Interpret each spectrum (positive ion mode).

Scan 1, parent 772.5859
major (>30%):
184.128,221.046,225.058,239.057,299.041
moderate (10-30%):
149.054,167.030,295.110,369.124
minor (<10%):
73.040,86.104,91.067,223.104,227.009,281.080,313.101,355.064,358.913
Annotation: Ion formula probably C43H83NO8P+. A better scan would help confirm this. Retention 1945 s.

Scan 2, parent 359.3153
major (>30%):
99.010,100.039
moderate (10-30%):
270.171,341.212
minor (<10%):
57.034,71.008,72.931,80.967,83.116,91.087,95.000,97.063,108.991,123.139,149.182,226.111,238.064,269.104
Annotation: Ion formula probably C21H43O4+. Much of the strong signal is not assigned to this ion. Retention 1941 s.

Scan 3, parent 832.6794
major (>30%):
184.069,650.619,774.601 [C43H85NO8P+ loss of C4H10]
moderate (10-30%):
147.054,185.026
minor (<10%):
124.947,341.274,489.224,628.721,649.556,651.289
Annotation: Ion C47H95NO8P+, likely [M+H]+ of C47H94NO8P; structure open. (p = 0.79). Retention 1941 s.

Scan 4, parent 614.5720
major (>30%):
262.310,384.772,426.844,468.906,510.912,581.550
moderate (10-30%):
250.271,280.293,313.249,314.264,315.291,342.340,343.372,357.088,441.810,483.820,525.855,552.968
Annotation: Ion formula probably C37H76NO5+. Much of the strong signal is not assigned to this ion. Retention 1947 s.

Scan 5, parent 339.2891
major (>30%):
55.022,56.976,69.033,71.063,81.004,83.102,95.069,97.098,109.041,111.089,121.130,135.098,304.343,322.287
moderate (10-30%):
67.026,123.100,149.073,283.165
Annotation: Ion formula probably C21H39O3+. Much of the strong signal is not assigned to this ion. Retention 1945 s.

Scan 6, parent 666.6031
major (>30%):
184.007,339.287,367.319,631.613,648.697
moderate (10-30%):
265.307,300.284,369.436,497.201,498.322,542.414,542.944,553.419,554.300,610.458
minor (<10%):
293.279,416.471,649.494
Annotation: Ion formula probably C41H80NO5+. Much of the strong signal is not assigned to this ion. Retention 1942 s.

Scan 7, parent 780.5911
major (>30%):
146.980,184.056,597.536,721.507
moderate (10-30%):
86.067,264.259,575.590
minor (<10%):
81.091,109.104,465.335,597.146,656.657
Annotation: Probably PE 40:3, C45H84NO8P, as [M+H-H2O]+. Retention 1947 s.

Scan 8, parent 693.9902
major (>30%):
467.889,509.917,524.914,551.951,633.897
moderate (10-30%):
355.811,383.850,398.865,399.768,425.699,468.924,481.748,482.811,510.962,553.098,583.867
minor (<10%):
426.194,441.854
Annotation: Reads as inorganic or metal-containing ion. (p = 0.65). Retention 1946 s.

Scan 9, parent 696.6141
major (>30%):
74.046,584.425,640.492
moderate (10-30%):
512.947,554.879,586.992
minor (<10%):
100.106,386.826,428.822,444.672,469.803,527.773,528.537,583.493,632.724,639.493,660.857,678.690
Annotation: Ion formula probably C42H82NO6+. A better scan would help confirm this. Much of the strong signal is not assigned to this ion. Retention 1947 s.

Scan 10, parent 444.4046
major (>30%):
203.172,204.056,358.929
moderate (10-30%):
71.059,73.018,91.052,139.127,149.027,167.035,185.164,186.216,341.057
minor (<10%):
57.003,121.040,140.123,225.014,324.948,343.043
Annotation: Ion formula C26H54NO4+; adduct and structure open. A better scan would help confirm this. Much of the strong signal is not assigned to this ion. Retention 1945 s.

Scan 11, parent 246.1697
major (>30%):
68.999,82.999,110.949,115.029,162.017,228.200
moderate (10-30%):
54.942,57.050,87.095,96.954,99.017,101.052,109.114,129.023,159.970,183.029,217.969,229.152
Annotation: Ion formula probably C12H24NO4+. Much of the strong signal is not assigned to this ion. Retention 1944 s.

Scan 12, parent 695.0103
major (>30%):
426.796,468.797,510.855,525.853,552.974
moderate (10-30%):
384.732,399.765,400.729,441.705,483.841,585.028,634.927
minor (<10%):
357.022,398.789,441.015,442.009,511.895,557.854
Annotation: Reads as inorganic or metal-containing ion. (p = 0.65). Retention 1942 s.

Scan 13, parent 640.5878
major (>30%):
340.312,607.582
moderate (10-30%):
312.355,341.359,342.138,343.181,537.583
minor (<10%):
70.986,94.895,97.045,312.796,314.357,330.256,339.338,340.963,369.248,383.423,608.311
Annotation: Ion formula probably C39H78NO5+. Much of the strong signal is not assigned to this ion. Retention 1946 s.

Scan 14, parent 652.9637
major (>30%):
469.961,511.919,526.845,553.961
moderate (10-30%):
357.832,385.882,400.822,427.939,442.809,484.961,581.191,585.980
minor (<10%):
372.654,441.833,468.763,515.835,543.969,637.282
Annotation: Reads as inorganic or metal-containing ion. (p = 0.65). Retention 1945 s.

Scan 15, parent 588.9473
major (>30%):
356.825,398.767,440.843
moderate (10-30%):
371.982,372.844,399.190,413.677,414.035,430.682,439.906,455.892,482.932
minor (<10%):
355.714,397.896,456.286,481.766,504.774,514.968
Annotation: Reads as inorganic or metal-containing ion. (p = 0.65). Retention 1946 s.

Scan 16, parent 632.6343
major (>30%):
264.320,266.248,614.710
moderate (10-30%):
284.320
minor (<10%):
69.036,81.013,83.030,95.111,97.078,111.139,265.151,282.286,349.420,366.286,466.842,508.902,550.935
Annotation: Ion formula probably C42H82NO2+. Retention 1946 s.

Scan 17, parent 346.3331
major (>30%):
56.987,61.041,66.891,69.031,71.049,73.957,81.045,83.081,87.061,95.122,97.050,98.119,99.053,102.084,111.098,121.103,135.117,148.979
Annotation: No confident formula. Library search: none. Retention 1947 s.

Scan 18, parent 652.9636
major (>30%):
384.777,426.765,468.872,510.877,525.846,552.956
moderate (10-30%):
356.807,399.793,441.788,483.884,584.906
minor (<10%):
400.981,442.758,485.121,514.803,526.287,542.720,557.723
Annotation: Reads as inorganic or metal-containing ion. (p = 0.65). Retention 1944 s.

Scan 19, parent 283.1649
major (>30%):
88.100,142.054,143.117 [C7H15N2O+]
moderate (10-30%):
56.948,89.114
minor (<10%):
55.907,57.946,69.044 [C3H5N2+],71.068,73.024,83.000,84.082,85.988,97.116,202.092,242.018,266.244,267.243
Annotation: Ion formula probably C14H23N2O4+. A better scan would help confirm this. (p = 0.72). Retention 1945 s.
Structure candidates for C7H11NO2 [2M+H]+, most likely first: 1-morpholin-4-ylprop-2-en-1-one, C=CC(=O)N1CCOCC1: 24%; other: 76%

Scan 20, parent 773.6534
major (>30%):
184.044
moderate (10-30%):
221.118,225.060,239.017,299.032
minor (<10%):
86.102,149.069,167.025,185.006,222.000,240.036,295.148,296.139 [C15H23NO3P+],300.118,369.137,370.080,649.559,773.648 [precursor]
Annotation: Tentatively the lipid PE-Cer 42:1;O2 (C44H89N2O6P, [M+H]+). (p = 0.57). Retention 1943 s.

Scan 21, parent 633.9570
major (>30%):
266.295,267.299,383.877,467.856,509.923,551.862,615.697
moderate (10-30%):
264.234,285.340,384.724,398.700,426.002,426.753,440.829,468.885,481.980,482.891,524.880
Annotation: Reads as inorganic or metal-containing ion. (p = 0.65). Retention 1946 s.

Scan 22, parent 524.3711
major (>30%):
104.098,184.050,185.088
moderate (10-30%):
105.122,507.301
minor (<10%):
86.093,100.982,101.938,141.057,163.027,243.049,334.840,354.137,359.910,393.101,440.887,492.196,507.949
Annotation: Ion formula probably C26H55NO7P+. A better scan would help confirm this. Much of the strong signal is not assigned to this ion. Retention 1946 s.

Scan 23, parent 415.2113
major (>30%):
119.048 [C8H7O+],120.002
minor (<10%):
71.030,73.093,84.972,91.073,94.987,111.084,123.090,128.993,135.052,147.011,151.989,177.008,216.187,344.934,345.893
Annotation: Ion formula probably C24H31O6+. (p = 0.57). Retention 1947 s.

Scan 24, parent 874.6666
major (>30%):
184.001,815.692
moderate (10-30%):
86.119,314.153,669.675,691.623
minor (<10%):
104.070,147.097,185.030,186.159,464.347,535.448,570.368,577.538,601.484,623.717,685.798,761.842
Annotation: Ion formula probably C52H93NO7P+. A better scan would help confirm this. Retention 1943 s.

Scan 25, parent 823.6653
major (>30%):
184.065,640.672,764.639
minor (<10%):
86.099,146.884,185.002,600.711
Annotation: Probably SM 41:1;O2, C46H93N2O6P, as [M+Na]+. A better scan would help confirm this. (p = 0.90). Retention 1943 s.

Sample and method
Species: Homo sapiens
Acquired on: Orbitrap Eclipse
Preparation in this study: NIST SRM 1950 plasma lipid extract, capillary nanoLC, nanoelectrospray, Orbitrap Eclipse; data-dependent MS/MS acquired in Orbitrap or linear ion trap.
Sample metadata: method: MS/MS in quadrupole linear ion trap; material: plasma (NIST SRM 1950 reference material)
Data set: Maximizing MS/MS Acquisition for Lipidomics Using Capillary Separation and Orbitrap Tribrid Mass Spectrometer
Keywords: lipidomics, nanoLC, tribrid instrument
